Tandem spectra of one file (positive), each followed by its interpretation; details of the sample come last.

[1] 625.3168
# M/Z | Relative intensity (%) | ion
189.1119 | 4 | 
211.0933 | 39 | C9H16NaO4+
227.1271 | 12 | C12H19O4+
249.1099 | 3 | 
415.2299 | 4 | 
437.2128 | 100 | C21H34NaO8+
438.2169 | 7 | 
625.3175 | 86 | C30H50NaO12+ precursor
Which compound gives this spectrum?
Ion formula probably C30H50NaO12+. Retention 508 s.

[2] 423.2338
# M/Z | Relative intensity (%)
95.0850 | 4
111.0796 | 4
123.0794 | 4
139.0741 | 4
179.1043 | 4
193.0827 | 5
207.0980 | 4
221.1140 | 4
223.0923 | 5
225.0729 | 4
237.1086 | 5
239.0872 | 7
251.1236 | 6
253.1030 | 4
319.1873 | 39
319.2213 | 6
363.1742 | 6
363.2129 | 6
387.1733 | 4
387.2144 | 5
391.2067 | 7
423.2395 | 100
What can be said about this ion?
Precursor loses CH4O to 391.2067, C2H4O2 to 363.2129. Fragments with one fitting formula: 95.0850 C7H11+. Tentative formulas, best first: C21H36NaO7+ 0.17. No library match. Retention 509 s.

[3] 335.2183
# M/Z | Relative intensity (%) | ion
95.0847 | 1 | C7H11+
109.1000 | 1 | C8H13+
123.0795 | 1 | C8H11O+
149.0940 | 1 | C8H14NaO+
165.0889 | 1 | 
167.0681 | 1 | 
191.1049 | 1 | 
203.1050 | 1 | 
207.0994 | 1 | 
219.1355 | 1 | C12H20NaO2+
247.2021 | 7 | C15H28NaO+
261.1470 | 1 | 
273.2167 | 2 | C17H30NaO+
275.1612 | 2 | C15H24NaO3+
289.1770 | 1 | C16H26NaO3+
289.2128 | 1 | C17H30NaO2+
299.1964 | 1 | 
303.1561 | 1 | 
317.1725 | 2 | 
317.2064 | 10 | C18H30NaO3+
317.2431 | 1 | 
335.2162 | 100 | C18H32NaO4+ precursor
Annotation?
C18H32NaO4+; most likely C18H32O4 as [M+Na]+. No structure assigned. This scan alone may not settle the call. Retention 512 s.

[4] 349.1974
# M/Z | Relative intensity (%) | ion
135.0791 | 1 | C9H11O+
149.0947 | 1 | C10H13O+
151.0741 | 1 | C9H11O2+
159.1152 | 1 | C12H15+
179.1052 | 1 | C11H15O2+
193.0829 | 2 | C9H14NaO3+
207.0979 | 1 | C10H16NaO3+
221.1143 | 1 | C11H18NaO3+
245.1501 | 1 | C14H22NaO2+
247.1306 | 1 | 
257.1890 | 7 | C18H25O+
275.1625 | 1 | C17H23O3+
285.1842 | 3 | 
289.1413 | 1 | 
289.1763 | 4 | C16H26NaO3+
303.1924 | 2 | C17H28NaO3+
305.2083 | 1 | C17H30NaO3+
313.2135 | 1 | 
317.1716 | 1 | C17H26NaO4+
331.1880 | 4 | C18H28NaO4+
331.2242 | 2 | 
349.1961 | 100 | C18H30NaO5+ precursor
Annotation?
Ion formula probably C18H30NaO5+. Retention 504 s.

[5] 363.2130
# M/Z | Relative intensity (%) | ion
107.0854 | 1 | C8H11+
109.1006 | 1 | C8H13+
123.1161 | 1 | C9H15+
161.1319 | 1 | C12H17+
163.0740 | 1 | C10H11O2+
165.0902 | 1 | C10H13O2+
235.0953 | 1 | 
259.1663 | 1 | C15H24NaO2+
275.1620 | 1 | C17H23O3+
303.1947 | 3 | C19H27O3+
305.2088 | 1 | 
317.2125 | 2 | 
319.2239 | 1 | C18H32NaO3+
321.1661 | 1 | C16H26NaO5+
327.1563 | 1 | 
327.1935 | 1 | 
330.9160 | 2 | 
331.1870 | 2 | C18H28NaO4+
345.2054 | 2 | 
345.2405 | 2 | 
345.2793 | 1 | 
363.2132 | 100 | C19H32NaO5+ precursor
What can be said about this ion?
Ion formula probably C19H32NaO5+. Retention 530 s.
Chance of each structure for C19H32O5 [M+Na]+: 3alpha-hydroxy-3,5-dihydromonacolin L acid, CC1CCC2C(=CC(O)C(C)C2CCC(O)CC(O)CC(=O)O)C1 (0.15); other (0.85)

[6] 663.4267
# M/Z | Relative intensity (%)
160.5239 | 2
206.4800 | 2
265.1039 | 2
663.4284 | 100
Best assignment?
Ion formula probably C32H64NaO12+. This ion alone may not settle the call. Retention 553 s.

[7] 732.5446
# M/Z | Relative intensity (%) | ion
51.0647 | 5 | 
59.0466 | 13 | 
59.0495 | 64 | C3H7O+
59.9776 | 5 | 
99.0804 | 5 | C6H11O+
110.0898 | 5 | 
115.0747 | 17 | C6H11O2+
117.0904 | 100 | C6H13O2+
175.1330 | 21 | C9H19O3+
177.0898 | 6 | C11H13O2+
233.1745 | 5 | C12H25O4+
312.9125 | 5 | 
381.0652 | 6 | 
459.9842 | 5 | 
503.2610 | 5 | 
503.9088 | 5 | 
529.4932 | 7 | 
549.5510 | 5 | 
562.2615 | 5 | 
610.5691 | 5 | 
633.9693 | 5 | 
692.5477 | 6 | 
Annotation?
[M+NH4]+ of C36H74O13, probably PPG (12), CC(O)COC(C)COC(C)COC(C)COC(C)COC(C)COC(C)COC(C)COC(C)COC(C)COC(C)COC(C)CO. Likely class: Organooxygen compounds. Retention 543 s.
Chance of each structure for C36H74O13 [M+NH4]+: PPG (12), CC(O)COC(C)COC(C)COC(C)COC(C)COC(C)COC(C)COC(C)COC(C)COC(C)COC(C)COC(C)CO (0.85); other (0.15)

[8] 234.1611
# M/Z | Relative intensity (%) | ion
81.0694 | 3 | C6H9+
83.0850 | 8 | C6H11+
95.0850 | 3 | C7H11+
97.0643 | 3 | C6H9O+
97.1007 | 7 | C7H13+
100.0752 | 4 | C5H10NO+
107.0849 | 3 | C8H11+
109.1006 | 2 | C8H13+
111.0801 | 4 | C7H11O+
114.0909 | 5 | C6H12NO+
121.1007 | 3 | C9H13+
123.1165 | 2 | C9H15+
125.0956 | 3 | C8H13O+
128.1066 | 4 | C7H14NO+
135.1162 | 2 | 
142.1223 | 2 | C8H16NO+
163.1476 | 21 | 
181.1582 | 13 | 
198.1846 | 18 | C12H24NO+
214.0405 | 2 | 
222.0461 | 2 | 
234.1612 | 100 | C12H25ClNO+ precursor
What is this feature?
Ion formula probably C12H25ClNO+. Retention 522 s.

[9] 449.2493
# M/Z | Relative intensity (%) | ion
95.0853 | 3 | C7H11+
193.0841 | 3 | C11H13O3+
205.1210 | 3 | C13H17O2+
207.1006 | 3 | C12H15O3+
221.1150 | 3 | 
223.0935 | 3 | C10H16NaO4+
235.0960 | 3 | C13H15O4+
235.1312 | 3 | C14H19O3+
237.1093 | 3 | C11H18NaO4+
249.1084 | 3 | C12H18NaO4+
251.1252 | 5 | C12H20NaO4+
277.1411 | 5 | 
291.1552 | 4 | C15H24NaO4+
335.1823 | 4 | 
345.2025 | 3 | C19H30NaO4+
349.1986 | 3 | 
361.2707 | 4 | 
387.2876 | 4 | 
389.1909 | 3 | C20H30NaO6+
389.2296 | 6 | 
431.2755 | 5 | 
449.2505 | 100 | C23H38NaO7+ precursor
Annotation?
Ion formula probably C23H38NaO7+. Retention 522 s.

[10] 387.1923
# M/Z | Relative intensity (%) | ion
83.0488 | 8 | C5H7O+
99.0433 | 8 | C5H7O2+
109.0645 | 9 | C7H9O+
109.1004 | 9 | C8H13+
111.0800 | 9 | C7H11O+
129.0543 | 8 | C6H9O3+
135.0796 | 8 | C9H11O+
151.0741 | 7 | C9H11O2+
161.0950 | 8 | C11H13O+
175.0138 | 18 | 
193.0845 | 10 | C11H13O3+
231.0763 | 8 | C12H11N2O3+
247.1302 | 12 | 
261.0728 | 8 | 
275.0674 | 13 | 
307.1504 | 8 | 
327.1953 | 8 | 
331.1290 | 100 | C17H19N2O5+
343.2226 | 8 | 
349.1622 | 12 | 
369.1663 | 9 | 
369.2052 | 14 | 
Annotation?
Ion formula probably C21H27N2O5+. This scan alone may not settle the call. Retention 509 s.

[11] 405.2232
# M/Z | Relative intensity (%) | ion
121.1012 | 2 | C9H13+
123.0804 | 2 | C8H11O+
137.0591 | 2 | C8H9O2+
191.1054 | 2 | C12H15O2+
193.0844 | 3 | C11H13O3+
205.0840 | 2 | C12H13O3+
207.0993 | 2 | C10H16NaO3+
221.1156 | 2 | C13H17O3+
235.0947 | 2 | C13H15O4+
249.1093 | 2 | C12H18NaO4+
259.1326 | 2 | 
301.1780 | 2 | C19H25O3+
305.1723 | 2 | 
345.1662 | 3 | C18H26NaO5+
345.2051 | 5 | C21H29O4+
359.2210 | 2 | 
361.1977 | 4 | 
361.2349 | 2 | C20H34NaO4+
373.1628 | 3 | 
373.2000 | 2 | 
387.2154 | 3 | 
405.2248 | 100 | C21H34NaO6+ precursor
Which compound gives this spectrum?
Ion formula probably C21H34NaO6+. This scan alone may not settle the call. Retention 498 s.

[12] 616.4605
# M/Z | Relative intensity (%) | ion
59.0468 | 20 | 
59.0498 | 53 | C3H7O+
77.0600 | 3 | 
97.0648 | 3 | 
99.0795 | 3 | 
101.0962 | 7 | C6H13O+
115.0750 | 8 | C6H11O2+
117.0904 | 100 | C6H13O2+
135.0403 | 3 | 
135.1018 | 3 | 
150.8051 | 3 | 
152.0280 | 3 | 
175.1319 | 26 | C9H19O3+
177.0895 | 3 | 
208.1804 | 3 | 
228.2892 | 3 | 
233.1742 | 6 | C12H25O4+
262.7839 | 3 | 
423.5202 | 3 | 
503.7127 | 3 | 
Which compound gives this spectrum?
Tentatively PPG (10), CC(O)COC(C)COC(C)COC(C)COC(C)COC(C)COC(C)COC(C)COC(C)COC(C)CO (C30H62O11, [M+NH4]+). Retention 499 s.
Chance of each structure for C30H62O11 [M+NH4]+: PPG (10), CC(O)COC(C)COC(C)COC(C)COC(C)COC(C)COC(C)COC(C)COC(C)COC(C)CO (0.64); CC(O)COC(C)COC(C)COC(C)COC(C)COCC(C)OCC(C)OCC(C)OCC(C)OCC(C)O (0.07); other (0.29)

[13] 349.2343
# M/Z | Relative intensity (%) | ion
95.0848 | 2 | C7H11+
109.1003 | 2 | C8H13+
121.1001 | 1 | C9H13+
123.0795 | 1 | C8H11O+
123.1158 | 2 | C9H15+
135.1152 | 2 | 
137.0958 | 1 | C9H13O+
149.0948 | 2 | C10H13O+
161.0951 | 1 | C11H13O+
163.1104 | 1 | C11H15O+
165.0890 | 1 | 
167.1058 | 1 | C10H15O2+
261.1457 | 1 | C14H22NaO3+
271.1671 | 1 | 
289.1769 | 2 | C16H26NaO3+
292.9967 | 1 | 
313.1764 | 1 | 
317.1716 | 1 | 
331.1870 | 1 | 
331.2236 | 4 | C19H32NaO3+
331.2601 | 3 | 
349.2328 | 100 | C19H34NaO4+ precursor
Annotation?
Ion formula probably C19H34NaO4+. Retention 550 s.

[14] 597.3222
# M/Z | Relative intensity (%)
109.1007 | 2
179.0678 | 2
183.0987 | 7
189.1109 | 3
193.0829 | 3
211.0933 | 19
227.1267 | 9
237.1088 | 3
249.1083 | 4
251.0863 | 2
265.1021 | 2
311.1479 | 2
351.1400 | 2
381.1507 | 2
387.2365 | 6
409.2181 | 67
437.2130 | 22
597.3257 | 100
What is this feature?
Tentative formulas, best first: C29H50NaO11+ 0.38. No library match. Retention 502 s.

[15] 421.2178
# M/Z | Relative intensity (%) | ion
121.0643 | 3 | C8H9O+
163.0738 | 3 | C10H11O2+
181.1208 | 2 | C11H17O2+
193.0835 | 4 | C9H14NaO3+
207.0991 | 5 | C10H16NaO3+
221.1154 | 3 | C13H17O3+
223.0937 | 4 | C10H16NaO4+
235.1307 | 3 | C14H19O3+
237.1084 | 3 | C11H18NaO4+
251.1245 | 3 | C12H20NaO4+
265.1039 | 3 | C12H18NaO5+
291.1577 | 3 | C17H23O4+
307.1496 | 4 | C15H24NaO5+
317.1718 | 4 | C17H26NaO4+
317.2081 | 4 | C18H30NaO3+
333.2383 | 3 | C19H34NaO3+
361.1975 | 7 | C19H30NaO5+
361.2350 | 3 | 
377.2276 | 2 | C20H34NaO5+
385.1968 | 2 | 
403.2437 | 3 | 
421.2165 | 100 | C21H34NaO7+ precursor
Which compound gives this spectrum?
Ion formula probably C21H34NaO7+. Retention 500 s.

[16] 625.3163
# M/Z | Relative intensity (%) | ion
70.0865 | 3 | 
76.0584 | 4 | 
82.0114 | 4 | 
125.0955 | 3 | C8H13O+
161.0052 | 3 | C3H6NaO6+
197.0773 | 13 | C8H14NaO4+
206.8916 | 4 | 
211.0924 | 15 | C9H16NaO4+
213.1110 | 6 | C11H17O4+
225.1087 | 25 | C10H18NaO4+
227.1261 | 6 | C12H19O4+
235.0956 | 3 | C13H15O4+
253.1030 | 5 | C11H18NaO5+
263.1274 | 3 | C15H19O4+
343.1111 | 4 | 
415.2320 | 4 | C21H35O8+
423.1973 | 43 | C20H32NaO8+
437.2118 | 37 | C21H34NaO8+
451.2279 | 36 | C22H36NaO8+
565.2613 | 5 | C27H42NaO11+
619.0299 | 4 | 
625.3205 | 100 | C30H50NaO12+ precursor
Annotation?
Ion formula probably C30H50NaO12+. Retention 536 s.

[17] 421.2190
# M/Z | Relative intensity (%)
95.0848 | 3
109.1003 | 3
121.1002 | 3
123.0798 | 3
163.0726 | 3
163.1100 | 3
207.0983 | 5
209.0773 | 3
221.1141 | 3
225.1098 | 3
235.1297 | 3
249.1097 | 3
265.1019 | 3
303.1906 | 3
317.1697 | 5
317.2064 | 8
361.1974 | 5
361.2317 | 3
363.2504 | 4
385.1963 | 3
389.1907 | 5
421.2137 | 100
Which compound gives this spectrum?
Precursor loses 2 H2O to 385.1963, C2H4O2 to 361.1974. Fragments with one fitting formula: 123.0798 C8H11O+, 121.1002 C9H13+, 109.1003 C8H13+, 95.0848 C7H11+. Tentative formulas, best first: C21H34NaO7+ 0.13. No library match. Retention 523 s.

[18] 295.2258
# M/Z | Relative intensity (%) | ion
81.0694 | 4 | C6H9+
85.0642 | 4 | C5H9O+
95.0851 | 9 | C7H11+
107.0848 | 5 | C8H11+
109.1009 | 8 | C8H13+
113.0952 | 4 | C7H13O+
121.1007 | 7 | C9H13+
123.1166 | 7 | C9H15+
133.1001 | 5 | C10H13+
137.0948 | 5 | C9H13O+
147.1172 | 6 | C11H15+
149.1326 | 6 | C11H17+
151.1471 | 4 | C11H19+
161.1309 | 4 | C12H17+
165.0889 | 4 | 
191.1782 | 6 | C14H23+
253.2144 | 5 | C16H29O2+
259.2053 | 6 | C18H27O+
263.1624 | 4 | 
277.1803 | 7 | 
277.2158 | 27 | C18H29O2+
295.2260 | 100 | C18H31O3+ precursor
Which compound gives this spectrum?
Ion formula C18H31O3+; adduct and structure open. This scan alone may not settle the call. Retention 540 s.

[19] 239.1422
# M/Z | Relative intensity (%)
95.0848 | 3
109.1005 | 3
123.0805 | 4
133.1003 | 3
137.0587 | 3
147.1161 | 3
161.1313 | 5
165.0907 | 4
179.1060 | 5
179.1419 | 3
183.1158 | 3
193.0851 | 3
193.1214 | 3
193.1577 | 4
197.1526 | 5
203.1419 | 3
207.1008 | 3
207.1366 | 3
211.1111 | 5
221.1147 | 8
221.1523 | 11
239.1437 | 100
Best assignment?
Ion formula probably C17H19O+. This scan alone may not settle the call. Retention 528 s.

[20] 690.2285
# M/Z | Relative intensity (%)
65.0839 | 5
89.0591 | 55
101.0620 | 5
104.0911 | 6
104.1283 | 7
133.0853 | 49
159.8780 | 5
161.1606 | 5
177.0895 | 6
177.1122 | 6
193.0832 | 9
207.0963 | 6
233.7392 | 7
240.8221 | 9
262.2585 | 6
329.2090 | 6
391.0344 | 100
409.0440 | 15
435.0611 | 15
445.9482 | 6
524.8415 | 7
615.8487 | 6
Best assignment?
Fragments with one fitting formula: 133.0853 C6H13O3+, 89.0591 C4H9O2+. Possible markers: 133.0853 (polyethylene glycol unit), 89.0591 (polyethylene glycol unit). No formula scored well. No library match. Retention 541 s.

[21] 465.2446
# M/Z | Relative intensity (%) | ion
165.0900 | 5 | C10H13O2+
179.1054 | 4 | C11H15O2+
195.0997 | 4 | 
207.0999 | 4 | C12H15O3+
209.0793 | 4 | C11H13O4+
221.0775 | 4 | C10H14NaO4+
221.1150 | 4 | 
223.0938 | 4 | C10H16NaO4+
235.1321 | 6 | C14H19O3+
237.1096 | 6 | C11H18NaO4+
251.1244 | 4 | C12H20NaO4+
263.1258 | 5 | C15H19O4+
265.1046 | 6 | C12H18NaO5+
267.1196 | 4 | C12H20NaO5+
277.1426 | 4 | C16H21O4+
321.1674 | 4 | 
340.2841 | 5 | 
361.1988 | 7 | 
361.2342 | 6 | 
405.2235 | 5 | C21H34NaO6+
421.2194 | 4 | 
465.2451 | 100 | C23H38NaO8+ precursor
Identity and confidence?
Ion formula probably C23H38NaO8+. Retention 521 s.

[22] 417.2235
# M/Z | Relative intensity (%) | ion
83.0489 | 1 | C5H7O+
109.1003 | 2 | C8H13+
121.1003 | 1 | C9H13+
123.1156 | 1 | C9H15+
125.0958 | 2 | C8H13O+
135.0801 | 2 | C9H11O+
137.0950 | 2 | C9H13O+
139.0740 | 2 | C8H11O2+
165.0897 | 2 | C10H13O2+
175.1105 | 1 | C12H15O+
177.0903 | 1 | C11H13O2+
191.1053 | 2 | C12H15O2+
203.1065 | 2 | C13H15O2+
213.8060 | 1 | 
285.1489 | 1 | 
289.1417 | 2 | C17H21O4+
357.1669 | 1 | C19H26NaO5+
357.2035 | 3 | 
373.2333 | 3 | C21H34NaO4+
385.1611 | 2 | 
399.2133 | 3 | C22H32NaO5+
417.2217 | 100 | C22H34NaO6+ precursor
Best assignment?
Ion formula probably C22H34NaO6+. Retention 526 s.

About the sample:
Source given for the study: environmental samples
MS platform: LTQ Orbitrap Elite
Study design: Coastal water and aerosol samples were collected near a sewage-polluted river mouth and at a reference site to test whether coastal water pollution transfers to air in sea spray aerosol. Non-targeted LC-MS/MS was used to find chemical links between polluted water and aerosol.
This injection: material: sea spray aerosol on filter
Dataset: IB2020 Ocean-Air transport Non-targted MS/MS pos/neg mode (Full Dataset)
